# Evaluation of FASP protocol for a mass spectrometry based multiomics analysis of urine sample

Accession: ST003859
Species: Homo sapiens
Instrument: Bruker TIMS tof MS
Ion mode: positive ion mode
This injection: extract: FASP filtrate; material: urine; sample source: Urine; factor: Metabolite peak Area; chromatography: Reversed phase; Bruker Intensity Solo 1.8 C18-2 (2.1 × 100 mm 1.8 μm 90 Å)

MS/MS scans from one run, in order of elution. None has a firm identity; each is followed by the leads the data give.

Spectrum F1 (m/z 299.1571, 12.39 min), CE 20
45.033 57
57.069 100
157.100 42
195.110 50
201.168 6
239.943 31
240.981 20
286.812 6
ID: Ion formula probably C17H24NaO3+. This ion alone may not settle the call.

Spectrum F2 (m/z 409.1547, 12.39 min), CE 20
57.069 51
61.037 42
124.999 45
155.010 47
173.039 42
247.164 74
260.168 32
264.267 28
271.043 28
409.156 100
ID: Ion formula probably C22H26NaO6+. This ion alone may not settle the call.

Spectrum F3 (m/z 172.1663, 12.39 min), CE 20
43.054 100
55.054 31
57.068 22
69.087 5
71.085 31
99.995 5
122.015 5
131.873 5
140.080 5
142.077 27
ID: Ion formula probably C10H22NO+. A better scan would help confirm this.

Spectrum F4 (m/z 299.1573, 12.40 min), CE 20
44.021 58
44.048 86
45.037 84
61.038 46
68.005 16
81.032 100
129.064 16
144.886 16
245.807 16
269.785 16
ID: Ion formula probably C17H24NaO3+. This ion alone may not settle the call. Much of the strong signal is not assigned to this ion.

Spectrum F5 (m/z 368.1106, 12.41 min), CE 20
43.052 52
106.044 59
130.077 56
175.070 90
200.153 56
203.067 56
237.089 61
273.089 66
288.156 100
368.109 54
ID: Neutral losses: SO3 to 288.156. Tentative formulas, best first: C12H22N3O8S+, score 0.10.

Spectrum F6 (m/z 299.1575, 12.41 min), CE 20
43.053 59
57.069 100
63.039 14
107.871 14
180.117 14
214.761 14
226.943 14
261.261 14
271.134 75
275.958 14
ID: Ion formula C17H24NaO3+; adduct and structure open. This ion alone may not settle the call.

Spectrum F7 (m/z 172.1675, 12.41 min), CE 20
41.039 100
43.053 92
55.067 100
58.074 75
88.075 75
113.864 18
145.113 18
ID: Ion formula probably C10H22NO+. A better scan would help confirm this.
Structure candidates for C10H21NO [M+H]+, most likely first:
- 14% WS-23, CNC(=O)C(C)(C(C)C)C(C)C
- 86% something else

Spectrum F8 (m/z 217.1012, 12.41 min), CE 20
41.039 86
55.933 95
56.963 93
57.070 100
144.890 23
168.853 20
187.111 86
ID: Low-mass fragments fit 57.070 C4H9+, 41.039 C3H5+.

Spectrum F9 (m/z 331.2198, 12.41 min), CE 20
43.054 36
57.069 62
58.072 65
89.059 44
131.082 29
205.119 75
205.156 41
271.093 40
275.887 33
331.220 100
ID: Low-mass fragments fit 89.059 C4H9O2+, 57.069 C4H9+, 43.054 C3H7+. Possible markers: 89.059 (polyethylene glycol unit).

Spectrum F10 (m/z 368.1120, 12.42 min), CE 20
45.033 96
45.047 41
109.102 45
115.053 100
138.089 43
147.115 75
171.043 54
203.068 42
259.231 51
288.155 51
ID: Neutral losses: SO3 to 288.155. Low-mass fragments fit 109.102 C8H13+, 45.033 C2H5O+.

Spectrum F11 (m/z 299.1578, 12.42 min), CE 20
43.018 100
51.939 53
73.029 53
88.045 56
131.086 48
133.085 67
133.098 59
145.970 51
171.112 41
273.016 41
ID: Ion formula probably C17H24NaO3+. This ion alone may not settle the call.

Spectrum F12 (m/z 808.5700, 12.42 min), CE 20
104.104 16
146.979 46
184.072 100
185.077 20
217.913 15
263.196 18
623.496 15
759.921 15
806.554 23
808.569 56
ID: Ion formula probably C44H84NNaO8P+. This ion alone may not settle the call.

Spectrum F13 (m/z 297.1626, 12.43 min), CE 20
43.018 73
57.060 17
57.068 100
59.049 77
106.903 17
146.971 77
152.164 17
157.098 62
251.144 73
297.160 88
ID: Low-mass fragments fit 59.049 C3H7O+, 57.068 C4H9+, 43.018 C2H3O+.

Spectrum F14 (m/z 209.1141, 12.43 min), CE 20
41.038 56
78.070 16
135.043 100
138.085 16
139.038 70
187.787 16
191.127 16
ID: Ion formula C12H17O3+; adduct and structure open. A better scan would help confirm this.

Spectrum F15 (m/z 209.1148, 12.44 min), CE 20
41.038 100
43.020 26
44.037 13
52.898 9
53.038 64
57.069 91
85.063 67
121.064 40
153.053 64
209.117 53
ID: Neutral losses: C4H8 to 153.053. Ion formula probably C12H17O3+. A better scan would help confirm this.

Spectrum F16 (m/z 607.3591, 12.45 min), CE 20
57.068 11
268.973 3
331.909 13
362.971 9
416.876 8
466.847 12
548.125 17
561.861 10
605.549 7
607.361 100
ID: Low-mass fragments fit 57.068 C4H9+.

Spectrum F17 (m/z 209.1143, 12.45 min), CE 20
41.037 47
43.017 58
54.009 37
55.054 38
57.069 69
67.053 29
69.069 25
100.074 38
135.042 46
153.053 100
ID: Neutral losses: C4H8 to 153.053. Ion formula probably C12H17O3+.

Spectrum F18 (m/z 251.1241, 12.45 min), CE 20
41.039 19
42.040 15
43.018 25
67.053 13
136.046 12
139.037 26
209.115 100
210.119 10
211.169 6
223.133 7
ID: Neutral losses: C2H2O to 209.115. C14H19O4+; most likely C14H18O4 as [M+H]+. No structure assigned. A better scan would help confirm this.

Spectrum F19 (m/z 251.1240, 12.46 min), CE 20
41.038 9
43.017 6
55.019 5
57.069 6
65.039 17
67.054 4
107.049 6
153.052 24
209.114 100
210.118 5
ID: Neutral losses: C2H2O to 209.114. C14H19O4+; most likely C14H18O4 as [M+H]+. No structure assigned. A better scan would help confirm this.

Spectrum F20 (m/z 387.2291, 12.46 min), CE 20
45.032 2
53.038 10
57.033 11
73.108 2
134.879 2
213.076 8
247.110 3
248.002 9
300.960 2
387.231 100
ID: Low-mass fragments fit 57.033 C3H5O+, 45.032 C2H5O+.

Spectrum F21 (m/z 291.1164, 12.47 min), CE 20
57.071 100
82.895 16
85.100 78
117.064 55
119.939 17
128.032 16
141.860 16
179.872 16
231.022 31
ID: Low-mass fragments fit 85.100 C6H13+, 57.071 C4H9+. Tentative formulas, best first: C11H19N2O7+, score 0.15.

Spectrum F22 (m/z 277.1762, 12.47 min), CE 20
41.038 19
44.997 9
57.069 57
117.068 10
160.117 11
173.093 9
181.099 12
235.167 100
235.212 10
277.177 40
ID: Neutral losses: C2H2O to 235.167. Ion formula probably C17H25O3+. A better scan would help confirm this.

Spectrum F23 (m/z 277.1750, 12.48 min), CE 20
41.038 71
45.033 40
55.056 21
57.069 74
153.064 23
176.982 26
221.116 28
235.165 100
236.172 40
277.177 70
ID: Neutral losses: C2H2O to 235.165. Ion formula C17H25O3+; adduct and structure open. A better scan would help confirm this.

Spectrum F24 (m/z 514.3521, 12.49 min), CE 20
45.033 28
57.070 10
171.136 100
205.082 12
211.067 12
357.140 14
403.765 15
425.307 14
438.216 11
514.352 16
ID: Low-mass fragments fit 57.070 C4H9+, 45.033 C2H5O+.

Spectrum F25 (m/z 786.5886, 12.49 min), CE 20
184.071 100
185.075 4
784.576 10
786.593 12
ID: Ion formula probably C44H85NO8P+. A better scan would help confirm this.

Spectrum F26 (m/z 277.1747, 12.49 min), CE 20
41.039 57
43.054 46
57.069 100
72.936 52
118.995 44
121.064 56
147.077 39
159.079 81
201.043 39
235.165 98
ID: Neutral losses: C2H2O to 235.165. Ion formula probably C17H25O3+. A better scan would help confirm this. Much of the strong signal is not assigned to this ion.

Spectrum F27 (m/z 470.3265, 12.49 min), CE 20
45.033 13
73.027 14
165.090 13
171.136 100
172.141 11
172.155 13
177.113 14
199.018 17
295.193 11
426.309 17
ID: Low-mass fragments fit 73.027 C3H5O2+, 45.033 C2H5O+.

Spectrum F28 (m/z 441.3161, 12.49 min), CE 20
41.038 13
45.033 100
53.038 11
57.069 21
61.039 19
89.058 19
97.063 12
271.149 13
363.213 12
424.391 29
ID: Low-mass fragments fit 89.058 C4H9O2+, 57.069 C4H9+, 45.033 C2H5O+. Possible markers: 89.058 (polyethylene glycol unit).

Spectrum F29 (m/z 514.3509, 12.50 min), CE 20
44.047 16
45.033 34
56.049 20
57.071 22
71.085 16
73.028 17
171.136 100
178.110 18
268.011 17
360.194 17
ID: Low-mass fragments fit 57.071 C4H9+, 56.049 C3H6N+, 45.033 C2H5O+.

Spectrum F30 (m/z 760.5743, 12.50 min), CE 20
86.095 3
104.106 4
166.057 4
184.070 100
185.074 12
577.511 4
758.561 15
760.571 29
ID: C42H83NO8P+; most likely C42H82NO8P as [M+H]+. No structure assigned. A better scan would help confirm this.

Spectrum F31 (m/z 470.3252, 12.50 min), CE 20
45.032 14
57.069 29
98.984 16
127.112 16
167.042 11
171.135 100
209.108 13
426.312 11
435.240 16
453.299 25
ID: Neutral losses: NH3 to 453.299. Low-mass fragments fit 57.069 C4H9+, 45.032 C2H5O+.

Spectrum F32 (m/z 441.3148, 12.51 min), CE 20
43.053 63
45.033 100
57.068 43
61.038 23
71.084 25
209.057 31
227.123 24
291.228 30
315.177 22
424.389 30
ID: Low-mass fragments fit 57.068 C4H9+, 45.033 C2H5O+, 43.053 C3H7+.

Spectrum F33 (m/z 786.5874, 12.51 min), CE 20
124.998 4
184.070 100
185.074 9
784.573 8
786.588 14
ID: Ion formula C44H85NO8P+; adduct and structure open. A better scan would help confirm this.

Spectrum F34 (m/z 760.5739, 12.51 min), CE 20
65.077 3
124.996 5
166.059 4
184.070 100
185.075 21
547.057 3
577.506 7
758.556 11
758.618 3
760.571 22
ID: C42H83NO8P+; most likely C42H82NO8P as [M+H]+. No structure assigned. A better scan would help confirm this.
